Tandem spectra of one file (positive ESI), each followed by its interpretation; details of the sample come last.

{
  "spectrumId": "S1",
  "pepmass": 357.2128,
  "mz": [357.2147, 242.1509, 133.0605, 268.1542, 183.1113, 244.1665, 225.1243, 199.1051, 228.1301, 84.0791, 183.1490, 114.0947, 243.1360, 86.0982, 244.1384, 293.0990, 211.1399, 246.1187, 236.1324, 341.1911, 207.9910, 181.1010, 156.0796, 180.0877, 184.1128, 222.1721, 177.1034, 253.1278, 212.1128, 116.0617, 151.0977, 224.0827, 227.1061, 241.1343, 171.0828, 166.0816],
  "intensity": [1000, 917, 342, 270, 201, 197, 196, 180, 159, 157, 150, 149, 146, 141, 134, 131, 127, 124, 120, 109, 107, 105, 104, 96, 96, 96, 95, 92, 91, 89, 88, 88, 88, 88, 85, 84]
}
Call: Low-mass fragments fit 86.0982 C5H12N+, 84.0791 C5H10N+. Possible markers: 86.0982 (leucine or isoleucine immonium), 84.0791 (lysine or pipecolate immonium). Formula: undetermined. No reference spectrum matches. Retention time: 77 s.

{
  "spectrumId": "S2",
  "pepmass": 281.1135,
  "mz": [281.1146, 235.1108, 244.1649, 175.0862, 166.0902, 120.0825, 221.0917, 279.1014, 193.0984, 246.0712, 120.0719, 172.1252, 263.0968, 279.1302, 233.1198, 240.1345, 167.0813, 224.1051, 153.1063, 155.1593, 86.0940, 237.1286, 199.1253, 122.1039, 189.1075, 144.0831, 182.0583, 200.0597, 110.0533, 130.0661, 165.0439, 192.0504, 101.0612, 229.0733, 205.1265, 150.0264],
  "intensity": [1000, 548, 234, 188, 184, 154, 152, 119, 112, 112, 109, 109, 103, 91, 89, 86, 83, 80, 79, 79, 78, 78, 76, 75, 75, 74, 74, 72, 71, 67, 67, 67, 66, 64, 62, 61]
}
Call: Mass differences fit CH2O2 to 235.1108, C2H4O2 to 221.0917. Tentative composition C13H17N2O5+. Retention time: 77 s.

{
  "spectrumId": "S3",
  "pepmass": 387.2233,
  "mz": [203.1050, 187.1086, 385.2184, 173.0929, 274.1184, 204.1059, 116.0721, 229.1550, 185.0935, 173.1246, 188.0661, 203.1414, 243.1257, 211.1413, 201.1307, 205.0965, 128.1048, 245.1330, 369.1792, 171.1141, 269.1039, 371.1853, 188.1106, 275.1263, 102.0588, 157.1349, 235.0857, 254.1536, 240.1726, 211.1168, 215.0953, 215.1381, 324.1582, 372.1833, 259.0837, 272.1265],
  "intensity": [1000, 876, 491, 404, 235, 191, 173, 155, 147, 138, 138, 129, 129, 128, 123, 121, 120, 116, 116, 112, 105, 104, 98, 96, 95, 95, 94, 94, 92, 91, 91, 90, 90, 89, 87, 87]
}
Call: Likely formula C17H30N4O6 ([M+H]+, ion C17H31N4O6+). A better scan would help confirm this. Retention time: 77 s.

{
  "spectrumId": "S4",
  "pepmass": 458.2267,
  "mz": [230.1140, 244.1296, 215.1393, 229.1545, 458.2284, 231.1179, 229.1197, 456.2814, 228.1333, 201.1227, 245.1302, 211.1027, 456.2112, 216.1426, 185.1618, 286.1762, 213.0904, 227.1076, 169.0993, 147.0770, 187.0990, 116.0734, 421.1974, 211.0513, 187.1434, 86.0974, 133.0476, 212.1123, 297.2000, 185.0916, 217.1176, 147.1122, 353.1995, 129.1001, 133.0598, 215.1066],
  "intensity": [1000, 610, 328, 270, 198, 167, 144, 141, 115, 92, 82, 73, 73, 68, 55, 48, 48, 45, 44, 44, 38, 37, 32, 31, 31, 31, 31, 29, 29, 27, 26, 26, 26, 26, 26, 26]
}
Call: Likely formula C19H31N5O8 ([M+H]+, ion C19H32N5O8+). Retention time: 78 s.
Possible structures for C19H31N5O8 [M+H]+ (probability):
- 0.16 CC(C)C(NC(=O)C(N)CCC(=O)O)C(=O)N1CCCC1C(=O)NC(CC(N)=O)C(=O)O (in silico)
- 0.84 none of these

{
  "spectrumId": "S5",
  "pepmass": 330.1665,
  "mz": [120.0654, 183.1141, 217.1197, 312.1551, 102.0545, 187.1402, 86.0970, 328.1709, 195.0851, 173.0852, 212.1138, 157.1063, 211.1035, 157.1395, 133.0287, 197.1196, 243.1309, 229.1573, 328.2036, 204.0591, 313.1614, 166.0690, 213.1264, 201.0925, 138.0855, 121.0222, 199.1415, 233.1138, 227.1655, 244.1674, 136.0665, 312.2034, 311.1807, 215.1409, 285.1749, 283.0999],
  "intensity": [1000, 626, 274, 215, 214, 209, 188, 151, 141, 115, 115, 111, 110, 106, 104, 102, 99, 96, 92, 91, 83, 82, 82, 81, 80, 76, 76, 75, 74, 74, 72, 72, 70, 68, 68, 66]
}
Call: Mass differences fit H2O to 312.1551. Tentative composition C19H24NO4+. A better scan would help confirm this. Retention time: 78 s.

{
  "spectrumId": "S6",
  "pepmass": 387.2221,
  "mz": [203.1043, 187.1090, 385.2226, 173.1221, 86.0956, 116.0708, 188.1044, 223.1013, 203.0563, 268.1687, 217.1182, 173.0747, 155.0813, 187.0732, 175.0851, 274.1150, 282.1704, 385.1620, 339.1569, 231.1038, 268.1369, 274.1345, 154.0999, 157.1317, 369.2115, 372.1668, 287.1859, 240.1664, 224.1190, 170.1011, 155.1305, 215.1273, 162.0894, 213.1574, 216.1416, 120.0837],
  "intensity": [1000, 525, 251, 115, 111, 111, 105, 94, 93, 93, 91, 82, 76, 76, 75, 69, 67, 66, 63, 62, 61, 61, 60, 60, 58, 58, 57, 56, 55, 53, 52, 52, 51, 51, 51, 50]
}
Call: Likely formula C17H30N4O6 ([M+H]+, ion C17H31N4O6+). Class: Polypeptides. A better scan would help confirm this. Retention time: 78 s.

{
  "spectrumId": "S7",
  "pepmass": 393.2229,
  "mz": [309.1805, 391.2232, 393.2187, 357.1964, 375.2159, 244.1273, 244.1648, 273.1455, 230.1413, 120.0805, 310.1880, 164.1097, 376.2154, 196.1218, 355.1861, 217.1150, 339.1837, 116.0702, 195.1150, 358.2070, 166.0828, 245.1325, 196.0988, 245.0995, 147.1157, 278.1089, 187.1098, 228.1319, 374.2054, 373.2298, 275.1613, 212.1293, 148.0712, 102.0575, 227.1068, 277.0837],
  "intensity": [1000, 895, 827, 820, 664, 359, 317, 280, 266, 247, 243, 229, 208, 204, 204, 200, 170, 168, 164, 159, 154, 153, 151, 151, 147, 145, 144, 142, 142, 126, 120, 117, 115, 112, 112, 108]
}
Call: Mass differences fit H2O to 375.2159. Tentative composition C17H33N2O8+. A better scan would help confirm this. Retention time: 80 s.

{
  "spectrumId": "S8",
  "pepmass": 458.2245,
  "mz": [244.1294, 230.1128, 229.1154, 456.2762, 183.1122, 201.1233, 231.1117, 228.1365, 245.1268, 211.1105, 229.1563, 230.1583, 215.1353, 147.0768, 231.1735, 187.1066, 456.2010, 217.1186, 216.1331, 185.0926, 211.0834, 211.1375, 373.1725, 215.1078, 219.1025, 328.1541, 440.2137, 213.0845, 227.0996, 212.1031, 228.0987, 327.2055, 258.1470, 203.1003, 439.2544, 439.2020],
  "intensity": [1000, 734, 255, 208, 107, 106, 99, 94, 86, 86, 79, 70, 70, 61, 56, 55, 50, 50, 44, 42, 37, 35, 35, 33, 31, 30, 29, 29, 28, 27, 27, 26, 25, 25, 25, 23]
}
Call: Likely formula C19H31N5O8 ([M+H]+, ion C19H32N5O8+). A better scan would help confirm this. Retention time: 82 s.
Possible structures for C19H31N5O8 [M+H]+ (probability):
- 0.11 CC(C)C(NC(=O)C(N)CCC(=O)O)C(=O)N1CCCC1C(=O)NC(CC(N)=O)C(=O)O (in silico)
- 0.89 none of these

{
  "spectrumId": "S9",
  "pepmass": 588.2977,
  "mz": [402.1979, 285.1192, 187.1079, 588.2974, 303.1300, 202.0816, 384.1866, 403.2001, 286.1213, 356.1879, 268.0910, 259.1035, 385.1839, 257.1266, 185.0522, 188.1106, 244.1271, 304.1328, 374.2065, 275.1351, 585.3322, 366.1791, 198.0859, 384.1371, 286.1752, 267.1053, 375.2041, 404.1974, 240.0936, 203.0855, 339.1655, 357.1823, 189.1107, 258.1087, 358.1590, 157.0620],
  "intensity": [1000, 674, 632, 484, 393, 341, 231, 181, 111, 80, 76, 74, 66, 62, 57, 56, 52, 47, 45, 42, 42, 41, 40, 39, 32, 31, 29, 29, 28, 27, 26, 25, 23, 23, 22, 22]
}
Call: Tentative composition C24H42N7O10+. Class: Carboxylic acids and derivatives. Retention time: 83 s.

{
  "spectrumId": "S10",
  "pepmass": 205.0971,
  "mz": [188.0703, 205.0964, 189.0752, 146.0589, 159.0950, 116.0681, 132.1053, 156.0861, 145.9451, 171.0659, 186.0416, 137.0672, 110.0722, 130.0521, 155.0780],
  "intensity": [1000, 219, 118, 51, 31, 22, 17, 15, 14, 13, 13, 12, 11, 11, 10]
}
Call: Mass differences fit NH3 to 188.0703. Likely Tryptophan, NC(Cc1c[nH]c2ccccc12)C(=O)O (C11H12N2O2, [M+H]+). Class: Indoles and derivatives. Retention time: 85 s.
Possible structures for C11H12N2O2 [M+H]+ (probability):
- 0.78 Tryptophan, NC(Cc1c[nH]c2ccccc12)C(=O)O
- 0.22 none of these

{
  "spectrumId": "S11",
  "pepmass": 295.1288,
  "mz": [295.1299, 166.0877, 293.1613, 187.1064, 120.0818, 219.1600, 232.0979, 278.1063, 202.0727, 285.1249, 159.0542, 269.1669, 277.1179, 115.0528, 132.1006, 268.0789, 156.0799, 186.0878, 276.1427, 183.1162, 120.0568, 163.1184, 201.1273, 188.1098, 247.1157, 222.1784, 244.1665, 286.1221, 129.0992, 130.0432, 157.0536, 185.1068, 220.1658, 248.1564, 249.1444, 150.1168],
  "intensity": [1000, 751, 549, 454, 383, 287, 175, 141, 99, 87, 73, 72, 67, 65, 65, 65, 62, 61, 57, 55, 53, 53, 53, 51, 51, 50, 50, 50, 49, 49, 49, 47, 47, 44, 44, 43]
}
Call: Mass differences fit C5H7NO3 to 166.0877. [M+H]+ of C14H18N2O5; best candidate, uncertain: Glutamylphenylalanine, NC(CCC(=O)NC(Cc1ccccc1)C(=O)O)C(=O)O. Class: Carboxylic acids and derivatives. Retention time: 86 s.
Possible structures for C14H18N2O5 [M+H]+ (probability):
- 0.61 Glutamylphenylalanine, NC(CCC(=O)NC(Cc1ccccc1)C(=O)O)C(=O)O
- 0.04 4-amino-4-[(1-carboxy-2-phenylethyl)carbamoyl]butanoic acid, NC(CCC(=O)O)C(=O)NC(Cc1ccccc1)C(=O)O
- 0.35 none of these

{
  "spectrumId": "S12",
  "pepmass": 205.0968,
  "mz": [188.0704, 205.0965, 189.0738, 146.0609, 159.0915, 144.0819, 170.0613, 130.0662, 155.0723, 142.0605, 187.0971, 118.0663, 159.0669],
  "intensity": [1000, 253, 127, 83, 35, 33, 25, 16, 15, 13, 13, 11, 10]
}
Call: Mass differences fit NH3 to 188.0704. Likely Tryptophan, NC(Cc1c[nH]c2ccccc12)C(=O)O (C11H12N2O2, [M+H]+). Class: Indoles and derivatives. Retention time: 87 s.
Possible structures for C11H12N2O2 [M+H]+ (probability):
- 0.82 Tryptophan, NC(Cc1c[nH]c2ccccc12)C(=O)O
- 0.18 none of these

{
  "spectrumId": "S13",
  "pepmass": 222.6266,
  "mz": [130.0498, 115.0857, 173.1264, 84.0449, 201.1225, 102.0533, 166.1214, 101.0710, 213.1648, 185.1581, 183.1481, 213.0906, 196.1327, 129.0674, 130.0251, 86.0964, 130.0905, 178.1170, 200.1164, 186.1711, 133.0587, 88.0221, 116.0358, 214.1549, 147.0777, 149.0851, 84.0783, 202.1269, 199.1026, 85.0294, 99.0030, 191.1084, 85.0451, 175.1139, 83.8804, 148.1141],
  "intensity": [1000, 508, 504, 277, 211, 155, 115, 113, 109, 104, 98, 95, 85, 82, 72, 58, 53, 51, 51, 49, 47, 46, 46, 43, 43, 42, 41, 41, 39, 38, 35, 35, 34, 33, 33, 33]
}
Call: Formula: undetermined. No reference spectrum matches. Retention time: 88 s.

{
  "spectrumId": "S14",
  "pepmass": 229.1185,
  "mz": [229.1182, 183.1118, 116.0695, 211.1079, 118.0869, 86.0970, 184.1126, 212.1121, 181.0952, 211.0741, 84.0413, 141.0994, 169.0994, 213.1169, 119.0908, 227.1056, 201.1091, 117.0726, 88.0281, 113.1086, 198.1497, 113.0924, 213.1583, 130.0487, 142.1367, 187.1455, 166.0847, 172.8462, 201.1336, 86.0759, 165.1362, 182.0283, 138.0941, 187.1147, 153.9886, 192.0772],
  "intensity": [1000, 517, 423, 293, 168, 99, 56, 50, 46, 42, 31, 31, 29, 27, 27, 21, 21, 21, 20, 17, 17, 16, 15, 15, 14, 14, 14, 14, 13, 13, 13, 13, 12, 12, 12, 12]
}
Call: Mass differences fit H2O to 211.1079, CH2O2 to 183.1118. Likely formula C10H16N2O4 ([M+H]+, ion C10H17N2O4+). Class: Carboxylic acids and derivatives. Retention time: 88 s.
Possible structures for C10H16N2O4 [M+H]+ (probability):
- 0.30 Pyroglutamylvaline, CC(C)C(NC(=O)C1CCC(=O)N1)C(=O)O
- 0.11 3-(3,6-dioxo-5-propan-2-ylpiperazin-2-yl)propanoic acid, CC(C)C1NC(=O)C(CCC(=O)O)NC1=O
- 0.59 none of these

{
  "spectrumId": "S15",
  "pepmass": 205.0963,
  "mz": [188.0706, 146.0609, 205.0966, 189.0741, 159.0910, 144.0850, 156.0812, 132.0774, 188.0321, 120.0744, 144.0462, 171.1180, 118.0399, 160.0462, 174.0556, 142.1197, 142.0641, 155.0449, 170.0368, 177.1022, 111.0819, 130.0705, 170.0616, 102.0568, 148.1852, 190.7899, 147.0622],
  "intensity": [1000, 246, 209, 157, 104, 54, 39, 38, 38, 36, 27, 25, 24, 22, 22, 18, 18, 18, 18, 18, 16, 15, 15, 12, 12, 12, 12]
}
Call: Mass differences fit NH3 to 188.0706, CH2O2 to 159.0910. Likely Tryptophan, NC(Cc1c[nH]c2ccccc12)C(=O)O (C11H12N2O2, [M+H]+). Class: Indoles and derivatives. Retention time: 88 s.
Possible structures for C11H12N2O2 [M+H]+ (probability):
- 0.82 Tryptophan, NC(Cc1c[nH]c2ccccc12)C(=O)O
- 0.18 none of these

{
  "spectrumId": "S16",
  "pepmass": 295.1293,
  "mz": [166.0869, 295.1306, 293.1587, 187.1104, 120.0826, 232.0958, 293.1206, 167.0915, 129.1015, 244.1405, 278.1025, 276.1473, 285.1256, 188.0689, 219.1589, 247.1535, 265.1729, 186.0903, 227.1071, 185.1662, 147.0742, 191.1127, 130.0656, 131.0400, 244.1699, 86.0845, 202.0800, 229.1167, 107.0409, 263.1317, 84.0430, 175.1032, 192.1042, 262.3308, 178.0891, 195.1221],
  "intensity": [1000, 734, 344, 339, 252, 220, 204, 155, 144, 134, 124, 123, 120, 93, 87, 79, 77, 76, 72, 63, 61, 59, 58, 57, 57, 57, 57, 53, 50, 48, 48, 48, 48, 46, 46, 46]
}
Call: Mass differences fit NH3 to 278.1025, C5H7NO3 to 166.0869. [M+H]+ of C14H18N2O5; best candidate, uncertain: Glutamylphenylalanine, NC(CCC(=O)NC(Cc1ccccc1)C(=O)O)C(=O)O. Class: Carboxylic acids and derivatives. Retention time: 89 s.
Possible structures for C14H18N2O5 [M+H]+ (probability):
- 0.61 Glutamylphenylalanine, NC(CCC(=O)NC(Cc1ccccc1)C(=O)O)C(=O)O
- 0.03 4-amino-4-[(1-carboxy-2-phenylethyl)carbamoyl]butanoic acid, NC(CCC(=O)O)C(=O)NC(Cc1ccccc1)C(=O)O
- 0.36 none of these

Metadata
Source: Staphylococcus pasteuri
Mass spectrometer: maXis
Sample metadata: extract: methanol; material: bacterial culture supernatant extract; medium: Tryptic Soy Broth; setting: healthy human skin isolate
Study: Staphylococcus healthy skin isolates
Repository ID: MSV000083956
